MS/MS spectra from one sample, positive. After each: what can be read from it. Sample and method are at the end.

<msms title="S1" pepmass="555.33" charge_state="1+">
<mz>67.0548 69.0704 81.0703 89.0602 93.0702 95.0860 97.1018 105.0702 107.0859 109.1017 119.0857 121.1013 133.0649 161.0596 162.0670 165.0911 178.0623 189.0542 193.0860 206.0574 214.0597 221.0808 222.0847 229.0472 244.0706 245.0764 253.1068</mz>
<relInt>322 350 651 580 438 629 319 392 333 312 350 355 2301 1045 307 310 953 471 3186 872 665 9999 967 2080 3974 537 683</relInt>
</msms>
By mass alone: 95.0860 C7H11+, 89.0602 C4H9O2+, 81.0703 C6H9+. Eluted at 496 s.

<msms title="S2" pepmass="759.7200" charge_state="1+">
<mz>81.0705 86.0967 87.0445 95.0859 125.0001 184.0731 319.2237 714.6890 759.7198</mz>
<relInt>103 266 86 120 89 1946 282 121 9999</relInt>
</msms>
By mass alone: 95.0859 C7H11+, 86.0967 C5H12N+, 81.0705 C6H9+. Eluted at 491 s.

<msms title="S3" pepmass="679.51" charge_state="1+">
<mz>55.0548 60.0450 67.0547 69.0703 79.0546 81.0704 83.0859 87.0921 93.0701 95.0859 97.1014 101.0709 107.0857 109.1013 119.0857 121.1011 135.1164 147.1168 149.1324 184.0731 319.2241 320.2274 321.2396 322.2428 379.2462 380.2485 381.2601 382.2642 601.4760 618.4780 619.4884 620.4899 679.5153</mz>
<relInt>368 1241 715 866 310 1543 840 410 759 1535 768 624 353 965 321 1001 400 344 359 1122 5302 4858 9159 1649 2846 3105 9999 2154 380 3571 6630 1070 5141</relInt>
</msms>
By mass alone: 121.1011 C9H13+, 109.1013 C8H13+, 101.0709 C4H9N2O+, 97.1014 C7H13+, 95.0859 C7H11+, 93.0701 C7H9+, 83.0859 C6H11+, 81.0704 C6H9+, 69.0703 C5H9+, 67.0547 C5H7+, 60.0450 C2H6NO+. Eluted at 492 s.

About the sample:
Source: Euphorbiaceae
MS platform: Q-Exactive Plus
Preparation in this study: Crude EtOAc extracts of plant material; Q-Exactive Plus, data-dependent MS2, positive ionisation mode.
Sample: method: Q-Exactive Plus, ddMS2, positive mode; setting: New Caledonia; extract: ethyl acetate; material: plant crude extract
Data set: New Caledonian Euphorbiaceae part1
Repository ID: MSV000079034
